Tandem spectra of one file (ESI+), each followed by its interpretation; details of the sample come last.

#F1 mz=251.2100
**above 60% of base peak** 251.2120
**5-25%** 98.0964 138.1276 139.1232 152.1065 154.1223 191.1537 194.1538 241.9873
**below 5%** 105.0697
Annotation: Tentative formulas, best first: C15H27N2O+ 0.72. The first would be C15H26N2O as [M+H]+. Assuming C15H27N2O+: fragments: 194.1538 C12H20NO+, 191.1537 C12H19N2+, 154.1223 C9H16NO+, 152.1065 C9H14NO+, 139.1232 C8H15N2+, 138.1276 C9H16N+, 105.0697 C8H9+, 98.0964 C6H12N+. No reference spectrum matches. Retention 85.5 min.

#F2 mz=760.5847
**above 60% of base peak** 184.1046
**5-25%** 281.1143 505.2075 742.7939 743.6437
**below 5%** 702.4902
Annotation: Ion formula C42H83NO8P+; adduct and structure open. This scan alone may not settle the call. Some main peaks are unassigned, so the spectrum may be mixed. Retention 85.7 min.

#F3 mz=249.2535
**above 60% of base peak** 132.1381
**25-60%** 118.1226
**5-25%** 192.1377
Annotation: By mass alone: 132.1381 C7H18NO+, 118.1226 C6H16NO+. Formula: undetermined. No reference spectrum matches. Retention 85.7 min.

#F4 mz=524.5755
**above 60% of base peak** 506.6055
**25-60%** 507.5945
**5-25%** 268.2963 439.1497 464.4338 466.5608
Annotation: Tentative composition C35H74NO+. Retention 85.7 min.

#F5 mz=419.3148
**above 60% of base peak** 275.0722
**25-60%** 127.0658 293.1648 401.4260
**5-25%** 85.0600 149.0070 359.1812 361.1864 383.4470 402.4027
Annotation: Tentative composition C26H43O4+. This scan alone may not settle the call. Some main peaks are unassigned, so the spectrum may be mixed. Retention 85.8 min.

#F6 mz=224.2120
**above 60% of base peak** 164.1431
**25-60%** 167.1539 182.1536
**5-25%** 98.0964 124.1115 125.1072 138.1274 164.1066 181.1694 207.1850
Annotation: C13H26N3+; most likely C13H25N3 as [M+H]+. No structure assigned. Estimated probability 0.87. Retention 85.8 min.
Fragment ions: 98.0964: C6H12N+ (C7H14N2 lost); 124.1115: C8H14N+ (C5H12N2 lost); 125.1072: C7H13N2+ (C6H13N lost); 138.1274: C9H16N+ (C4H10N2 lost); 164.1431: C11H18N+ (C2H8N2 lost); 167.1539: C10H19N2+ (C3H7N lost); 181.1694: C11H21N2+ (C2H5N lost); 207.1850: C13H23N2+ (NH3 lost)
Chance of each structure for C13H25N3 [M+H]+: 11% CC(C)C1N2CC3(C)CN1CC(C)(C2)C3N; 89% not listed

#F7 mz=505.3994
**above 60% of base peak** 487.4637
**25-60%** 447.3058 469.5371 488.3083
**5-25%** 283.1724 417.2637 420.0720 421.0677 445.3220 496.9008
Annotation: Tentative composition C30H53N2O4+. This scan alone may not settle the call. Some main peaks are unassigned, so the spectrum may be mixed. Retention 86.0 min.

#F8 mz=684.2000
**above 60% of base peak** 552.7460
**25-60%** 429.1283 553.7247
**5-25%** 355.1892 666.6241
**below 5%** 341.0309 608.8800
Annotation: Reads as siloxane background ion. This scan alone may not settle the call. Estimated probability 0.93. Retention 86.1 min.

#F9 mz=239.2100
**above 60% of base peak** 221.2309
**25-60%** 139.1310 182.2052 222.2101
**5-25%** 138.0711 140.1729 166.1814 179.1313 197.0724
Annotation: Ion formula C14H27N2O+; adduct and structure open. This scan alone may not settle the call. Some main peaks are unassigned, so the spectrum may be mixed. Retention 86.1 min.

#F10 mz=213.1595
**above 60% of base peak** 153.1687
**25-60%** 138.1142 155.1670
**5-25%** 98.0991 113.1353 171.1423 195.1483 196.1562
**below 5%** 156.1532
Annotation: Ion formula C11H21N2O2+; adduct and structure open. This scan alone may not settle the call. Some main peaks are unassigned, so the spectrum may be mixed. Retention 86.1 min.

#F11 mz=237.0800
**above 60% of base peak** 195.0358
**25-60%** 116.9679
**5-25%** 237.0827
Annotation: Reads as calcium adduct ion (CaC8H21O3S+). Estimated probability 0.93. Retention 86.2 min.

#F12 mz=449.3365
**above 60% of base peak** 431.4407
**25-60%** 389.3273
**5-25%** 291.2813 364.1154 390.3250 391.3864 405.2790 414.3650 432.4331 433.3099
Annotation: Tentative composition C26H45N2O4+. This scan alone may not settle the call. Retention 86.2 min.

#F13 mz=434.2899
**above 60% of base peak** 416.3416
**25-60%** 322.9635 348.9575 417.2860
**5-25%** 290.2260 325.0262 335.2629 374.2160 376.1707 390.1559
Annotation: Tentative composition C25H40NO5+. Some main peaks are unassigned, so the spectrum may be mixed. Retention 86.2 min.

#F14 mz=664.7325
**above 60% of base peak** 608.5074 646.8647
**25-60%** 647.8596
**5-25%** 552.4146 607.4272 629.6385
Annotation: Reads as inorganic or metal-containing ion. This scan alone may not settle the call. Estimated probability 0.78. Retention 86.3 min.

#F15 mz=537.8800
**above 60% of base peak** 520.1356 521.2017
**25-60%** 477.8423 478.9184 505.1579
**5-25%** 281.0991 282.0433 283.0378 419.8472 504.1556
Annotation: Reads as inorganic or metal-containing ion. This scan alone may not settle the call. Estimated probability 0.78. Retention 86.3 min.

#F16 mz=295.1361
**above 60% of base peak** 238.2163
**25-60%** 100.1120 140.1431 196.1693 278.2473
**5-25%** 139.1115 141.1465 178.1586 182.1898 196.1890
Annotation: By mass alone: 100.1120 C6H14N+. Formula: undetermined. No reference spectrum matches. Retention 86.4 min.

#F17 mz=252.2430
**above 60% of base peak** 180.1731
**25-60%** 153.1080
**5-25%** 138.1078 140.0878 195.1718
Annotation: Ion formula C15H30N3+; adduct and structure open. This scan alone may not settle the call. Retention 86.5 min.

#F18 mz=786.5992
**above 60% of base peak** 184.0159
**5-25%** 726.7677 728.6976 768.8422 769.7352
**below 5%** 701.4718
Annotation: Tentative composition C44H85NO8P+. Class: Glycerophospholipids. Estimated probability 0.86. Retention 86.6 min.
Fragment ions: 184.0159: C7H7NO3P+

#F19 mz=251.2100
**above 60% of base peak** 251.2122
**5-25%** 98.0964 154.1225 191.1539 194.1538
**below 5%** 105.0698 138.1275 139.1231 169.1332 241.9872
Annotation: Tentative formulas, best first: C15H27N2O+ 0.75. The first would be C15H26N2O as [M+H]+. Assuming C15H27N2O+: main product ions: 194.1538 C12H20NO+, 191.1539 C12H19N2+, 169.1332 C9H17N2O+, 154.1225 C9H16NO+, 139.1231 C8H15N2+, 138.1275 C9H16N+, 105.0698 C8H9+, 98.0964 C6H12N+. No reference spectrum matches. Retention 86.6 min.

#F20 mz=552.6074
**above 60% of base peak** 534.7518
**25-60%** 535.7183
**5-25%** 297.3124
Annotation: Tentative composition C37H78NO+. Retention 86.6 min.

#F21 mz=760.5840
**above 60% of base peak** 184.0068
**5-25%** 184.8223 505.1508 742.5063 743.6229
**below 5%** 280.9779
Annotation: Tentative composition C42H83NO8P+. Estimated probability 0.87. Retention 86.7 min.

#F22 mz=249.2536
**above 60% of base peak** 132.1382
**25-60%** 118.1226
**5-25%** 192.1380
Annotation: By mass alone: 132.1382 C7H18NO+, 118.1226 C6H16NO+. Formula: undetermined. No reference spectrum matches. Retention 86.7 min.

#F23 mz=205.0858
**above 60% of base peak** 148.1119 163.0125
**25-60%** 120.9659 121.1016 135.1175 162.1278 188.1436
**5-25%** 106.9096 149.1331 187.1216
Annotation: By mass alone: 121.1016 C9H13+. Formula: undetermined. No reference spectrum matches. Retention 87.1 min.

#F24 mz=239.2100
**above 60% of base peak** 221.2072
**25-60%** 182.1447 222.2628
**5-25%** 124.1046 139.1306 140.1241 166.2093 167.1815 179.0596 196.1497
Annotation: Ion formula C14H27N2O+; adduct and structure open. This scan alone may not settle the call. Some main peaks are unassigned, so the spectrum may be mixed. Retention 87.1 min.

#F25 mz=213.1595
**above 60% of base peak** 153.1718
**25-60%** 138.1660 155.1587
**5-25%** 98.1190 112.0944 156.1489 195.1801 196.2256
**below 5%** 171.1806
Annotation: Ion formula C11H21N2O2+; adduct and structure open. This scan alone may not settle the call. Some main peaks are unassigned, so the spectrum may be mixed. Retention 87.1 min.

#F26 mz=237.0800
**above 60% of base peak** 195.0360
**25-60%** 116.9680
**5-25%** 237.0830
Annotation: Reads as calcium adduct ion (CaC8H21O3S+). Estimated probability 0.93. Retention 87.2 min.

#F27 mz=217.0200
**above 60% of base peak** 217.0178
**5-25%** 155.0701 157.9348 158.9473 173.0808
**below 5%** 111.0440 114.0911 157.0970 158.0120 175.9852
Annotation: Formula: undetermined. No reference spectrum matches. Retention 87.2 min.

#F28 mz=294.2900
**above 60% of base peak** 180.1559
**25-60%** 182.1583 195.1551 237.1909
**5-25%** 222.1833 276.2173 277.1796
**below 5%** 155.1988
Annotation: Ion formula C18H36N3+; adduct and structure open. This scan alone may not settle the call. Some main peaks are unassigned, so the spectrum may be mixed. Retention 87.3 min.

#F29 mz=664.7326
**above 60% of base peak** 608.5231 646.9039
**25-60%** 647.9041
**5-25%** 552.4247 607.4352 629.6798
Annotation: Reads as inorganic or metal-containing ion. This scan alone may not settle the call. Estimated probability 0.74. Retention 87.3 min.

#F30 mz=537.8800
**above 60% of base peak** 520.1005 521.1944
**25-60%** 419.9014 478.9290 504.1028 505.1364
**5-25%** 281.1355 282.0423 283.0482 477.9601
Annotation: Reads as inorganic or metal-containing ion. This scan alone may not settle the call. Estimated probability 0.78. Retention 87.3 min.

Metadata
Organism: Homo sapiens
MS platform: LTQ Orbitrap Velos
Sample: treatment: mock infection; material: primary human airway epithelial cells; method: lipidomics LC-MS/MS positive mode, HSS T3 column, LTQ Orbitrap Velos; time: 48 h
Project: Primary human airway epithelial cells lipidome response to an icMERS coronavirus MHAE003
